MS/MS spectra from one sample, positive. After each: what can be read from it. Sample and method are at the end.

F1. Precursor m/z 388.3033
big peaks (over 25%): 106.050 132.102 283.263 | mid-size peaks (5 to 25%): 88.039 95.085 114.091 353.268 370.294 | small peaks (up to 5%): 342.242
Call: Ion formula probably C19H43NNaO5+. This ion alone may not settle the call. Elutes at 309 s.
Peak formulas, by exact mass: m/z 370.294 C19H41NNaO4+ | m/z 283.263 C18H35O2+ | m/z 132.102 C6H14NO2+ | m/z 114.091 C6H12NO+ | m/z 106.050 C3H8NO3+ | m/z 95.085 C7H11+ | m/z 88.039 C3H6NO2+

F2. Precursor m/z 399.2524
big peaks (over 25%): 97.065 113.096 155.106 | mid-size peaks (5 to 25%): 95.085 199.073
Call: [M+H]+ of C18H39O7P, probably Tri(butoxyethyl)phosphate, CCCCOCCOP(=O)(OCCOCCCC)OCCOCCCC. Likely class: Organic phosphoric acids and derivatives. This scan alone may not settle the call. Elutes at 310 s.
Peak formulas, by exact mass: m/z 199.073 C6H16O5P+ | m/z 155.106 C9H15O2+ | m/z 113.096 C7H13O+ | m/z 97.065 C6H9O+ | m/z 95.085 C7H11+
Possible structures for C18H39O7P [M+H]+ (probability): 75% Tri(butoxyethyl)phosphate, CCCCOCCOP(=O)(OCCOCCCC)OCCOCCCC | 25% other

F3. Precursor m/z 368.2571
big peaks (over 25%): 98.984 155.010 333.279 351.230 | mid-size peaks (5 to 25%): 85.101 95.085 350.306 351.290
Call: Losses from the precursor: NH3 to 351.230. Fragments with one fitting formula: 95.085 C7H11+, 85.101 C6H13+. Elutes at 320 s.

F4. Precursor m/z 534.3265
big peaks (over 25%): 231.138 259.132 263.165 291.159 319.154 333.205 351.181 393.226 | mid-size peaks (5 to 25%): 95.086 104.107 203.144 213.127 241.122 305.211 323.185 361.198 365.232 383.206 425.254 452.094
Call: Fragments with one fitting formula: 104.107 C5H14NO+, 95.086 C7H11+. Elutes at 325 s.

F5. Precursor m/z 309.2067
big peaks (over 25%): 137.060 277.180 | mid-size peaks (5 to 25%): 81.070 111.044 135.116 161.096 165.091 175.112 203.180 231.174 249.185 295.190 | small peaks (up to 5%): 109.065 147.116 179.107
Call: Ion C18H29O4+, likely [M+H]+ of C18H28O4; structure open. Elutes at 330 s.
Peak formulas, by exact mass: m/z 295.190 C17H27O4+ | m/z 277.180 C17H25O3+ | m/z 249.185 C16H25O2+ | m/z 231.174 C16H23O+ | m/z 203.180 C15H23+ | m/z 179.107 C11H15O2+ | m/z 175.112 C12H15O+ | m/z 165.091 C10H13O2+ | m/z 161.096 C11H13O+ | m/z 147.116 C11H15+ | m/z 137.060 C8H9O2+ | m/z 135.116 C10H15+ | m/z 111.044 C6H7O2+ | m/z 109.065 C7H9O+ | m/z 81.070 C6H9+

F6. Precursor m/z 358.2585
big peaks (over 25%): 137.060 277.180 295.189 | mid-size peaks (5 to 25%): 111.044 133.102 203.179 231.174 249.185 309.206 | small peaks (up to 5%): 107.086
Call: [M+NH4]+ of C19H32O5; a weak lead is COC(=O)CCCCCCCCCCC1(OC)OC(=O)C(C)=C1C or something close to it. Elutes at 331 s.
Peak formulas, by exact mass: m/z 309.206 C18H29O4+ | m/z 295.189 C17H27O4+ | m/z 277.180 C17H25O3+ | m/z 249.185 C16H25O2+ | m/z 231.174 C16H23O+ | m/z 137.060 C8H9O2+ | m/z 133.102 C10H13+ | m/z 111.044 C6H7O2+ | m/z 107.086 C8H11+
Possible structures for C19H32O5 [M+NH4]+ (probability): 61% COC(=O)CCCCCCCCCCC1(OC)OC(=O)C(C)=C1C | 4% COC1(OC)CC(=O)C(CCCCCCCCCCO)=C(C)C1=O | 35% other

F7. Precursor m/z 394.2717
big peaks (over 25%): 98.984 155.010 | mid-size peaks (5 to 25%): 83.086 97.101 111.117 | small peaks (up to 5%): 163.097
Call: Candidate ion formulas, none certain: C19H41NO5P+ 0.81. If right, neutral C19H40NO5P, [M+H]+. If C19H41NO5P+: assigned ions: 155.010 C3H8O5P+, 111.117 C8H15+, 98.984 H4O4P+, 97.101 C7H13+, 83.086 C6H11+. Elutes at 334 s.

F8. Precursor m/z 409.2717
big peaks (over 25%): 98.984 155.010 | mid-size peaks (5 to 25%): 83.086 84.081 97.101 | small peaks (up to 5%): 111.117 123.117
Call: Ion C20H42O6P+, likely [M+H]+ of C20H41O6P; structure open. Elutes at 339 s.
Peak formulas, by exact mass: m/z 155.010 C3H8O5P+ | m/z 123.117 C9H15+ | m/z 111.117 C8H15+ | m/z 98.984 H4O4P+ | m/z 97.101 C7H13+ | m/z 83.086 C6H11+

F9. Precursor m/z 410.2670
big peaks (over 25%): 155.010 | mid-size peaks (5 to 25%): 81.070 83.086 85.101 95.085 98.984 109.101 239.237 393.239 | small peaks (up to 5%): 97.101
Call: [M+NH4]+ of C19H37O6P; a weak lead is CPA(16:0/0:0), CCCCCCCCCCCCCCCC(=O)OCC1COP(=O)(O)O1 or something close to it. Elutes at 344 s.
Peak formulas, by exact mass: m/z 393.239 C19H38O6P+ | m/z 239.237 C16H31O+ | m/z 155.010 C3H8O5P+ | m/z 109.101 C8H13+ | m/z 98.984 H4O4P+ | m/z 97.101 C7H13+ | m/z 95.085 C7H11+ | m/z 85.101 C6H13+ | m/z 83.086 C6H11+ | m/z 81.070 C6H9+
Possible structures for C19H37O6P [M+NH4]+ (probability): 69% CPA(16:0/0:0), CCCCCCCCCCCCCCCC(=O)OCC1COP(=O)(O)O1 | 31% other

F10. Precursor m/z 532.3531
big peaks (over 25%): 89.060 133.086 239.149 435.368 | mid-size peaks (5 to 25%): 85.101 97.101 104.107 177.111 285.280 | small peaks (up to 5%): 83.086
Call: [M+NH4]+ of C24H50O9S; a weak lead is CCCCCCCCCCCCCCOCCOCCOCCOCCOCCOS(=O)(=O)O or something close to it. Likely class: Organic sulfuric acids and derivatives. Elutes at 353 s.
Peak formulas, by exact mass: m/z 435.368 C24H51O6+ | m/z 285.280 C18H37O2+ | m/z 239.149 C10H23O6+ | m/z 177.111 C8H17O4+ | m/z 133.086 C6H13O3+ | m/z 97.101 C7H13+ | m/z 89.060 C4H9O2+ | m/z 85.101 C6H13+ | m/z 83.086 C6H11+
Possible structures for C24H50O9S [M+NH4]+ (probability): 57% CCCCCCCCCCCCCCOCCOCCOCCOCCOCCOS(=O)(=O)O | 43% other

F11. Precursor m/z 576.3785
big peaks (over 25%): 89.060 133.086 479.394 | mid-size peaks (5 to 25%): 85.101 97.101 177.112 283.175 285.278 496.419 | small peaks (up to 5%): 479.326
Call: [M+NH4]+ of C26H54O10S; a weak lead is CCCCCCCCCCCCCCOCCOCCOCCOCCOCCOCCOS(=O)(=O)O or something close to it. Likely class: Organic sulfuric acids and derivatives. Elutes at 354 s.
Peak formulas, by exact mass: m/z 479.394 C26H55O7+ | m/z 285.278 C18H37O2+ | m/z 283.175 C12H27O7+ | m/z 177.112 C8H17O4+ | m/z 133.086 C6H13O3+ | m/z 97.101 C7H13+ | m/z 89.060 C4H9O2+ | m/z 85.101 C6H13+
Possible structures for C26H54O10S [M+NH4]+ (probability): 53% CCCCCCCCCCCCCCOCCOCCOCCOCCOCCOCCOS(=O)(=O)O | 47% other

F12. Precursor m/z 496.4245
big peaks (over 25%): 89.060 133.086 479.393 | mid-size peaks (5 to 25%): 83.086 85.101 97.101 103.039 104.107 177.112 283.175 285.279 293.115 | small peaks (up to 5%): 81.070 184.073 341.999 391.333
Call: Fragments with one fitting formula: 104.107 C5H14NO+, 103.039 C4H7O3+, 97.101 C7H13+, 89.060 C4H9O2+, 85.101 C6H13+, 83.086 C6H11+. Possible markers: 89.060 (polyethylene glycol unit). Elutes at 355 s.

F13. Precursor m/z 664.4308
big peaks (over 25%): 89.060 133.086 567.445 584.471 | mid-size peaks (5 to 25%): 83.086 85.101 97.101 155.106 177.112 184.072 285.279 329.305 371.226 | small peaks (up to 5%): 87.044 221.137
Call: [M+NH4]+ of C30H62O12S; a weak lead is CCCCCCCCCCCCCCOCCOCCOCCOCCOCCOCCOCCOCCOS(=O)(=O)O or something close to it. Likely class: Organic sulfuric acids and derivatives. Elutes at 356 s.
Peak formulas, by exact mass: m/z 567.445 C30H63O9+ | m/z 371.226 C16H35O9+ | m/z 329.305 C20H41O3+ | m/z 285.279 C18H37O2+ | m/z 221.137 C10H21O5+ | m/z 177.112 C8H17O4+ | m/z 155.106 C9H15O2+ | m/z 133.086 C6H13O3+ | m/z 97.101 C7H13+ | m/z 89.060 C4H9O2+ | m/z 87.044 C4H7O2+ | m/z 85.101 C6H13+ | m/z 83.086 C6H11+
Possible structures for C30H62O12S [M+NH4]+ (probability): 68% CCCCCCCCCCCCCCOCCOCCOCCOCCOCCOCCOCCOCCOS(=O)(=O)O | 32% other

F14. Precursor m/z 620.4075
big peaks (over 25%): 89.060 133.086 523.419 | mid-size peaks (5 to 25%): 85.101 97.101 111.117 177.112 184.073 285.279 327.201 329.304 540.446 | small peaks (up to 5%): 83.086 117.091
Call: [M+NH4]+ of C28H58O11S; probably CCCCCCCCCCCCCCOCCOCCOCCOCCOCCOCCOCCOS(=O)(=O)O or a near isomer. Likely class: Organic sulfuric acids and derivatives. Elutes at 356 s.
Peak formulas, by exact mass: m/z 523.419 C28H59O8+ | m/z 329.304 C20H41O3+ | m/z 327.201 C14H31O8+ | m/z 285.279 C18H37O2+ | m/z 177.112 C8H17O4+ | m/z 133.086 C6H13O3+ | m/z 117.091 C6H13O2+ | m/z 111.117 C8H15+ | m/z 97.101 C7H13+ | m/z 89.060 C4H9O2+ | m/z 85.101 C6H13+ | m/z 83.086 C6H11+
Possible structures for C28H58O11S [M+NH4]+ (probability): 72% CCCCCCCCCCCCCCOCCOCCOCCOCCOCCOCCOCCOS(=O)(=O)O | 28% other

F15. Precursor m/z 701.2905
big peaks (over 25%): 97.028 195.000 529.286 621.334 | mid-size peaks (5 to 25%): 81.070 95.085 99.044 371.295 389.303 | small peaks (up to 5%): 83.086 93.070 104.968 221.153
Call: Losses from the precursor: SO3 to 621.334. Fragments with one fitting formula: 97.028 C5H5O2+, 95.085 C7H11+, 81.070 C6H9+. Elutes at 367 s.

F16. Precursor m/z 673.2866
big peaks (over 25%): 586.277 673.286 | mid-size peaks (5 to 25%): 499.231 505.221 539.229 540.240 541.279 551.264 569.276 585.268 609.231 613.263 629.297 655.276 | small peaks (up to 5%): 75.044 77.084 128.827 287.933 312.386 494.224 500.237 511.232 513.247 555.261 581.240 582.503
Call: Losses from the precursor: H2O to 655.276, CO2 to 629.297, C2H4O2 to 613.263, C6H10O5 to 511.232. Candidate ion formulas, none certain: C35H45O13+ 0.79; C36H41N4O9+ 0.08. If right, neutral C35H44O13, [M+H]+. If C35H45O13+: fragments: 655.276 C35H43O12+, 629.297 C34H45O11+, 613.263 C33H41O11+, 609.231 C33H37O11+, 585.268 C32H41O10+, 581.240 C32H37O10+, 569.276 C32H41O9+, 555.261 C31H39O9+, 551.264 C32H39O8+, 541.279 C31H41O8+, 539.229 C30H35O9+, 513.247 C29H37O8+, 511.232 C29H35O8+, 505.221 C30H33O7+, 499.231 C28H35O8+, 75.044 C3H7O2+. Elutes at 369 s.

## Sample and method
Source: Tunicata
Acquired on: Q Exactive
Study design: Didemnid tunicates were collected around Algoa Bay, extracted for untargeted LC-MS/MS. The data were used for feature-based molecular networking and GNPS ion identity networking to explore natural products across tunicate species and sites.
Preparation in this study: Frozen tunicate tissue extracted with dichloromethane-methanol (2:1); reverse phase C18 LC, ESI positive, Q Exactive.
Strain: Didemnum sp 006 RSA SPN Brightorangecrust
Material: tunicate tissue
Extract: dichloromethane-methanol (2:1)
Method: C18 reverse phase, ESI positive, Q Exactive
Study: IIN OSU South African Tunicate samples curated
